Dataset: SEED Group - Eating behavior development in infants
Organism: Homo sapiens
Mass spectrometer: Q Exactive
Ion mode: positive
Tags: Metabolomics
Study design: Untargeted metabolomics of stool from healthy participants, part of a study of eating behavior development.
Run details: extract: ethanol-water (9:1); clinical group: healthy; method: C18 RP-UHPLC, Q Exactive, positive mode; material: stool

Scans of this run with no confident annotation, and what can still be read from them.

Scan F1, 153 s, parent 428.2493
data = {58.0292: 3.5, 73.0287: (5.9, "C3H5O2+"), 87.0441: (7.8, "C4H7O2+"), 89.0597: (37.1, "C4H9O2+"), 102.0550: (100.0, "C4H8NO2+"), 128.0706: 2.0, 131.0704: 2.0, 133.0859: 17.2, 146.0812: 2.5, 177.1120: 3.0, 234.1335: 2.9, 428.2493: (14.4, "precursor")}
Identity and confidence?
C18H38NO10+; most likely C18H37NO10 as [M+H]+. No structure assigned. Estimated probability 0.89.
Possible structures for C18H37NO10 [M+H]+ (probability): 0.06 NC(=O)COCCOCCOCCOCCOCCOCCOCCOCCO (in silico) | 0.06 CNC(=O)OCCOCCOCCOCCOCCOCCOCCOCCO (in silico) | 0.88 something else

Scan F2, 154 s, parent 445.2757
data = {58.0292: 2.6, 59.0495: 2.5, 73.0286: (6.7, "C3H5O2+"), 87.0441: (16.0, "C4H7O2+"), 89.0597: (59.2, "C4H9O2+"), 102.0549: (100.0, "C4H8NO2+"), 103.0389: (18.4, "C4H7O3+"), 131.0702: (6.0, "C6H11O3+"), 133.0859: 32.3, 146.0812: 2.9, 147.0651: 3.9, 175.0962: 3.9, 177.1121: (7.3, "C8H17O4+"), 234.1338: 3.7, 239.1490: 2.4, 278.1590: 2.9, 428.2490: (38.7, "C18H38NO10+ (loss of NH3)"), 429.2529: 4.0}
What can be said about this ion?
Ion formula probably C18H41N2O10+. Another ion of the same compound would help confirm this. Estimated probability 0.90.

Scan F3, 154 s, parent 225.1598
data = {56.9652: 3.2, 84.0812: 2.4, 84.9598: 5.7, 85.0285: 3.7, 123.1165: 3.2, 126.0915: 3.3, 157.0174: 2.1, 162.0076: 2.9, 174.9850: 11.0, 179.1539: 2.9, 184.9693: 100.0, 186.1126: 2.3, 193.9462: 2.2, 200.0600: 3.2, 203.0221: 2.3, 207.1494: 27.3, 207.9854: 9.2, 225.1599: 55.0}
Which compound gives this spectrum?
Composition C12H21N2O2+; not identified further. A better scan would help confirm this. Much of the strong signal is not assigned to this ion.

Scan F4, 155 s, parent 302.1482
data = {70.0655: (35.1, "C4H8N+"), 84.0809: (16.5, "C5H10N+"), 86.0965: (7.1, "C5H12N+"), 112.0758: (8.6, "C6H10NO+ (loss of C10H10N2O2)"), 114.0550: (22.7, "C5H8NO2+ (loss of C11H12N2O)"), 114.0914: (18.4, "C6H12NO+ (loss of C10H8N2O2)"), 116.0707: (24.0, "C5H10NO2+ (loss of C11H10N2O)"), 120.0810: (6.0, "C8H10N+ (loss of C8H10N2O3)"), 130.0651: (14.8, "C9H8N+ (loss of C7H12N2O3)"), 132.0809: (20.8, "C9H10N+ (loss of C7H10N2O3)"), 137.0345: (8.4, "C6H5N2O2+ (loss of C10H15NO)"), 143.1179: (9.2, "C7H15N2O+ (loss of C9H5NO2)"), 144.0807: (13.2, "C10H10N+ (loss of C6H10N2O3)"), 159.0918: (100.0, "C10H11N2+ (loss of C6H9NO3)"), 163.0390: (16.0, "C9H7O3+ (loss of C7H13N3)"), 170.0600: (26.3, "C11H8NO+ (loss of C5H12N2O2)"), 187.1076: (29.6, "C8H15N2O3+ (loss of C8H5N)"), 285.1230: (53.2, "C16H17N2O3+ (loss of NH3)")}
What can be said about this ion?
[M+H]+ of C16H19N3O3; probably trp-pro, NC(Cc1c[nH]c2ccccc12)C(=O)N1CCCC1C(=O)O or a near isomer. Likely class: Carboxylic acids and derivatives. Estimated probability 0.89.
Possible structures for C16H19N3O3 [M+H]+ (probability): 0.89 trp-pro, NC(Cc1c[nH]c2ccccc12)C(=O)N1CCCC1C(=O)O | 0.11 something else

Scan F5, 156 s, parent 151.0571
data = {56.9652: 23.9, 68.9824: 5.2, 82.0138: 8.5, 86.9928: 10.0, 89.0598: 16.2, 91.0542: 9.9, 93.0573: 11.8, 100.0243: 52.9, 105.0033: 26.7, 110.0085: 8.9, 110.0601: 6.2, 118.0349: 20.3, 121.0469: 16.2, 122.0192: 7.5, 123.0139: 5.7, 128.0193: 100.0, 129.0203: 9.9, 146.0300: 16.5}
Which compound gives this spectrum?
Neutral losses: CH2O to 121.0469. Small ions: 91.0542 C7H7+. No confident formula. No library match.

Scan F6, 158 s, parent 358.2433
data = {59.0496: (76.2, "C3H7O+"), 87.0441: (6.9, "C4H7O2+"), 89.0597: (84.9, "C4H9O2+"), 103.0754: (100.0, "C5H11O2+"), 104.0788: 2.4, 133.0859: 50.8, 144.1020: 4.5, 147.1016: (37.8, "C7H15O3+"), 177.1122: (13.4, "C8H17O4+ (loss of C7H19NO4)"), 297.1900: 2.1, 341.2172: (25.5, "C15H33O8+ (loss of NH3)")}
Identity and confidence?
Likely COCCOCCOCCOCCOCCOCCOCCO (C15H32O8, [M+NH4]+). Likely class: Organooxygen compounds. Estimated probability 0.75.
Possible structures for C15H32O8 [M+NH4]+ (probability): 0.75 COCCOCCOCCOCCOCCOCCOCCO | 0.25 something else

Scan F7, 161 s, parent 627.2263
data = {74.9940: 5.3, 83.0491: (5.1, "C5H7O+"), 87.0443: (10.1, "C4H7O2+"), 89.0599: (35.5, "C4H9O2+"), 109.0050: (11.0, "C4H6KO+"), 113.1092: 4.7, 133.0861: 21.3, 135.0557: 7.7, 149.0285: 5.7, 153.0314: (8.1, "C6H10KO2+"), 175.0723: 5.7, 276.1786: 5.3, 287.1140: (25.1, "C13H19O7+"), 412.4475: 5.9, 437.2231: 7.0, 447.3522: 5.9, 507.2776: 20.5, 627.2267: (100.0, "precursor")}
Annotation?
Ion formula probably C24H44KO16+. Another ion of the same compound would help confirm this. Estimated probability 0.61.

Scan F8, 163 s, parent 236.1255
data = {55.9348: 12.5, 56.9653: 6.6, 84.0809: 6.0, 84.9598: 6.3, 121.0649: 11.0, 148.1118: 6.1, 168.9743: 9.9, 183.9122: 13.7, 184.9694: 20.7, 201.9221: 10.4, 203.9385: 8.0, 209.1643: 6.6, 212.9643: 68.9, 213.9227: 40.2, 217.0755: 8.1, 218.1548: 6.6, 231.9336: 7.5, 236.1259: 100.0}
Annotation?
Composition C11H19NNaO3+; not identified further. Another ion of the same compound would help confirm this. Much of the strong signal is not assigned to this ion.

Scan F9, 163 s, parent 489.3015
data = {73.0288: 3.1, 87.0441: (16.1, "C4H7O2+"), 89.0597: (100.0, "C4H9O2+"), 102.0550: (29.2, "C4H8NO2+"), 103.0390: (25.7, "C4H7O3+"), 107.0705: 2.5, 131.0704: (6.4, "C6H11O3+"), 133.0859: 58.2, 147.0653: 2.5, 175.0965: 2.5, 177.1122: (16.2, "C8H17O4+"), 191.0912: 2.1, 249.1175: 2.4, 429.8533: 3.1, 430.8502: 3.6, 447.3465: 3.5, 459.2795: 5.7, 472.2755: (9.6, "C20H42NO11+ (loss of NH3)")}
Identity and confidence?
Ion formula probably C20H45N2O11+. Another ion of the same compound would help confirm this. Estimated probability 0.60.

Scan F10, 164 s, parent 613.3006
data = {79.0546: (1.9, "C6H7+"), 89.0600: 3.5, 95.0604: (1.9, "C5H7N2+"), 103.1193: 1.6, 133.0860: 2.4, 154.0977: (4.0, "C7H12N3O+"), 233.0685: (2.1, "C12H11NO4+•"), 245.2793: 1.6, 249.1181: (2.9, "C8H17N4O5+"), 255.0515: (3.5, "C12H7N4O3+"), 481.2610: (14.8, "C30H33N4O2+ (loss of C5H8O4)"), 520.2101: (3.9, "C33H30NO5+ (loss of C2H11N3O)"), 613.3041: (100.0, "precursor")}
What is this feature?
Ion formula probably C35H41N4O6+. Estimated probability 0.70.

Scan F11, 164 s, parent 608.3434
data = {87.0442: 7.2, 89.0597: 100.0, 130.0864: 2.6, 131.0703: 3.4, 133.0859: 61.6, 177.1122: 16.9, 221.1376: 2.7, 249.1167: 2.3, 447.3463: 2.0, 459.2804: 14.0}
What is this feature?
Tentative formulas, best first: C32H50NO10+ (score 0.66, explains 93%). Under C32H50NO10+: peaks explained: 177.1122 C8H17O4+, 89.0597 C4H9O2+, 87.0442 C4H7O2+. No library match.

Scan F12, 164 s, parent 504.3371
data = {87.0441: (7.3, "C4H7O2+"), 89.0597: (100.0, "C4H9O2+"), 131.0702: 2.6, 133.0859: 67.0, 177.1122: (20.0, "C8H17O4+"), 221.1383: 3.1, 459.2799: (9.7, "C20H43O11+ (loss of C2H7N)"), 504.3373: (3.9, "precursor")}
What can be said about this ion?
Tentatively CCOCCOCCOCCOCCOCCOCCOCCOCCOCCOCCO (C22H46O11, [M+NH4]+). Likely class: Organooxygen compounds. Estimated probability 0.64.
Possible structures for C22H46O11 [M+NH4]+ (probability): 0.64 CCOCCOCCOCCOCCOCCOCCOCCOCCOCCOCCO | 0.03 OCCOCCOCCOCCOCCCCOCCOCCOCCOCCOCCO | 0.33 something else

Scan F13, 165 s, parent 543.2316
data = {119.0017: 2.5, 145.0171: 3.4, 163.0278: 12.8, 189.0433: (11.3, "C11H6N2Na+"), 207.0540: (24.2, "C11H8N2NaO+"), 233.0696: (45.9, "C13H10N2NaO+"), 251.0800: (21.8, "C13H12N2NaO2+"), 259.0852: (5.2, "C15H12N2NaO+"), 277.0954: (34.0, "C15H14N2NaO2+"), 303.1109: (9.4, "C17H16N2NaO2+"), 321.1218: (8.1, "C17H18N2NaO3+"), 347.1379: (4.1, "C19H20N2NaO3+ (loss of C7H16O6)"), 365.1487: (4.6, "C19H22N2NaO4+ (loss of C7H14O5)"), 409.1744: 4.2, 453.2001: 8.5, 497.2268: (100.0, "C25H34N2NaO7+ (loss of CH2O2)"), 498.2299: 9.0}
What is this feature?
Ion formula probably C26H36N2NaO9+. Another ion of the same compound would help confirm this. Estimated probability 0.65.

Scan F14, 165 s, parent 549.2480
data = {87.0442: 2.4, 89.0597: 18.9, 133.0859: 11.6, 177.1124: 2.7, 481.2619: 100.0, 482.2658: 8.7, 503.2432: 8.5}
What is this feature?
Small ions: 89.0597 C4H9O2+. Commonly read as 89.0597 (polyethylene glycol unit), though other structures fit. No confident formula. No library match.

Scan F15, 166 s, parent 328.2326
data = {73.0650: (46.0, "C4H9O+"), 84.0807: 3.5, 86.0965: 7.4, 87.0440: 3.3, 89.0597: (100.0, "C4H9O2+"), 90.0630: 6.1, 117.0910: (59.2, "C6H13O2+"), 128.1070: 5.3, 133.0859: 51.2, 134.0894: 3.8, 161.1172: (11.4, "C8H17O3+ (loss of C6H17NO4)"), 177.1122: (12.6, "C8H17O4+ (loss of C6H17NO3)"), 244.0638: 3.4, 268.9908: 3.2, 270.2058: 19.5, 286.9991: 3.7, 288.9798: 5.1, 311.2051: (22.5, "C14H31O7+ (loss of NH3)")}
Annotation?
Tentatively CCOCCOCCOCCOCCOCCOCCO (C14H30O7, [M+NH4]+). Likely class: Organooxygen compounds. Estimated probability 0.69.
Possible structures for C14H30O7 [M+NH4]+ (probability): 0.69 CCOCCOCCOCCOCCOCCOCCO | 0.31 something else

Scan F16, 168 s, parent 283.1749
data = {69.0701: (8.4, "C5H9+"), 71.0858: (5.5, "C5H11+"), 81.0700: (7.8, "C6H9+"), 83.0858: (6.6, "C6H11+"), 89.0597: (100.0, "C4H9O2+ (loss of C8H18O5)"), 95.0856: (6.7, "C7H11+ (loss of C5H16O7)"), 105.0335: (63.6, "C7H5O+ (loss of C5H22O6)"), 123.1171: (5.7, "C9H15+ (loss of C3H12O7)"), 133.0859: 41.1, 177.1125: (7.5, "C8H17O4+ (loss of C4H10O3)"), 197.0121: 32.6, 202.1068: 5.8, 215.0227: 10.9, 220.0284: 6.5, 236.9478: 6.9, 259.9655: 5.5, 261.0003: 86.5, 279.0107: 16.6}
Which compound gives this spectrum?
[M+H]+ of C12H26O7; a weak lead is Hexaethylene glycol, OCCOCCOCCOCCOCCOCCO or something close to it. Estimated probability 0.69.
Possible structures for C12H26O7 [M+H]+ (probability): 0.33 Hexaethylene glycol, OCCOCCOCCOCCOCCOCCO | 0.67 something else

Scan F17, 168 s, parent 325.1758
data = {83.0857: (4.3, "C6H11+"), 113.0597: 2.0, 126.0913: (7.8, "C7H12NO+ (loss of C9H13NO4)"), 136.0757: (11.0, "C8H10NO+ (loss of C8H15NO4)"), 150.0549: 2.8, 152.0706: 3.1, 164.0706: (100.0, "C9H10NO2+ (loss of C7H15NO3)"), 165.0741: 5.4, 182.0812: (62.9, "C9H12NO3+ (loss of C7H13NO2)"), 183.0848: 3.0, 197.0120: 2.5, 261.0007: 2.7, 289.1542: (6.5, "C16H21N2O3+ (loss of 2 H2O)"), 307.1640: 2.0}
Identity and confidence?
Ion formula probably C16H25N2O5+. A better scan would help confirm this. Estimated probability 0.89.

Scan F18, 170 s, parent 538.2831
data = {70.0655: (2.3, "C4H8N+"), 81.0703: (2.9, "C6H9+"), 86.0964: (3.1, "C5H12N+"), 87.0439: (3.1, "C4H7O2+"), 89.0597: (15.2, "C4H9O2+"), 90.0631: 2.9, 122.0714: 3.3, 125.0967: (2.5, "C8H13O+"), 133.0863: 4.5, 252.9684: 2.7, 271.1299: 14.6, 309.1055: 2.9, 311.1937: 2.4, 326.9699: 3.1, 351.7210: 2.8, 402.9971: 2.9, 437.2348: (3.6, "C18H38NaO10+ (loss of C4H7NO2)"), 538.2847: (100.0, "precursor")}
Identity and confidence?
Ion formula probably C22H45NNaO12+. Another ion of the same compound would help confirm this. Estimated probability 0.59.

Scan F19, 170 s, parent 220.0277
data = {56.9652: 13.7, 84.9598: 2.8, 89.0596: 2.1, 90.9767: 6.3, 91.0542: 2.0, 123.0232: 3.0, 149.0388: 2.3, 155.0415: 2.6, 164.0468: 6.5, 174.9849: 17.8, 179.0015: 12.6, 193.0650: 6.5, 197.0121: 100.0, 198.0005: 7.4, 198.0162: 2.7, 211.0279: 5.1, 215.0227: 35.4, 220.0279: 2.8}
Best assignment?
Reads as metal adduct ion. Estimated probability 0.87.

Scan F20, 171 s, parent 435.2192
data = {70.0655: 3.2, 86.0964: 2.4, 89.0596: (13.9, "C4H9O2+"), 91.0543: 3.0, 114.0917: 2.7, 131.1177: 2.8, 133.0862: 3.1, 181.0974: 2.5, 183.0774: 2.5, 227.1034: 2.4, 233.0696: 2.4, 240.9952: 3.4, 249.1173: 8.8, 271.1299: 94.9, 272.1325: 10.8, 273.1253: 2.3, 290.1025: 4.0, 435.2204: (100.0, "precursor")}
Best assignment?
C18H36NaO10+; most likely C18H36O10 as [M+Na]+. No structure assigned. Another ion of the same compound would help confirm this. Estimated probability 0.83.

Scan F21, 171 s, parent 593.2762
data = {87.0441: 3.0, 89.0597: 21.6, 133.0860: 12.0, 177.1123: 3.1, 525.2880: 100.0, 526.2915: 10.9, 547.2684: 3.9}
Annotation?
Small ions: 89.0597 C4H9O2+. Commonly read as 89.0597 (polyethylene glycol unit), though other structures fit. Tentative formulas, best first: C29H46NaO9S+ (score 0.28, explains 93%). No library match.

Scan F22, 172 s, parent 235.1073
data = {56.9652: 2.9, 97.0075: 5.6, 105.0336: (3.2, "C7H5O+ (loss of C5H10N2O2)"), 147.0918: (12.1, "C9H11N2+ (loss of C3H4O3)"), 159.0654: 3.1, 161.1073: (3.7, "C10H13N2+ (loss of C2H2O3)"), 173.0712: (3.0, "C10H9N2O+ (loss of C2H6O2)"), 184.9692: 2.5, 189.1023: (12.4, "C11H13N2O+ (loss of CH2O2)"), 191.0814: (49.5, "C10H11N2O2+ (loss of C2H4O)"), 201.0334: 3.5, 211.0177: 6.9, 212.9640: 10.0, 217.0973: (73.3, "C12H13N2O2+ (loss of H2O)"), 218.1006: 3.8, 229.0284: 13.5, 230.0321: 4.3, 235.1077: (100.0, "precursor")}
Which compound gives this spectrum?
C12H15N2O3+; most likely C12H14N2O3 as [M+H]+. No structure assigned. Estimated probability 0.89.
Possible structures for C12H14N2O3 [M+H]+ (probability): 0.32 4-(2-hydroxyethyl)-6,7-dimethyl-1H-quinoxaline-2,3-dione, Cc1cc2[nH]c(=O)c(=O)n(CCO)c2cc1C | 0.68 something else

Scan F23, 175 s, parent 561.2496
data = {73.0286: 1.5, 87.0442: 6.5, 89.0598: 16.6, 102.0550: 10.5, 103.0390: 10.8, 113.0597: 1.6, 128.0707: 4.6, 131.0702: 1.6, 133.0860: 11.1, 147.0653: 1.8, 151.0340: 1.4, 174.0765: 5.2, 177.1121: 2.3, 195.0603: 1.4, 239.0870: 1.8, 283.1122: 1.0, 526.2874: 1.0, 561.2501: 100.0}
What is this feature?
Tentative formulas, best first: C21H41N2O15+ (score 0.64, explains 94%). Under C21H41N2O15+: fragments: 239.0870 C7H15N2O7+, 195.0603 C5H11N2O6+, 177.1121 C8H17O4+, 174.0765 C7H12NO4+, 151.0340 C3H7N2O5+, 147.0653 C6H11O4+, 131.0702 C6H11O3+, 128.0707 C6H10NO2+, 113.0597 C6H9O2+, 103.0390 C4H7O3+, 102.0550 C4H8NO2+, 89.0598 C4H9O2+, 87.0442 C4H7O2+, 73.0286 C3H5O2+. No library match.

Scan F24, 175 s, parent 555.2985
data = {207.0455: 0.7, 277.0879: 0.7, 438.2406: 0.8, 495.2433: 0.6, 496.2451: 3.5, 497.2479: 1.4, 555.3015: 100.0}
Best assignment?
Ion formula probably C23H48NaO13+. Another ion of the same compound would help confirm this.

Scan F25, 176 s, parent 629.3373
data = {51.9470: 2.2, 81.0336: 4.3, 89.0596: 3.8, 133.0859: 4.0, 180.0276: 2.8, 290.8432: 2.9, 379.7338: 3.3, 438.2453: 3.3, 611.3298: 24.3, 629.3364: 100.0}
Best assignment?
Neutral losses: H2O to 611.3298. Tentative formulas, best first: C28H53O15+ (score 0.89, explains 66%). If right, neutral C28H52O15, [M+H]+. Under C28H53O15+: main product ions: 611.3298 C28H51O14+, 89.0596 C4H9O2+, 81.0336 C5H5O+. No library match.
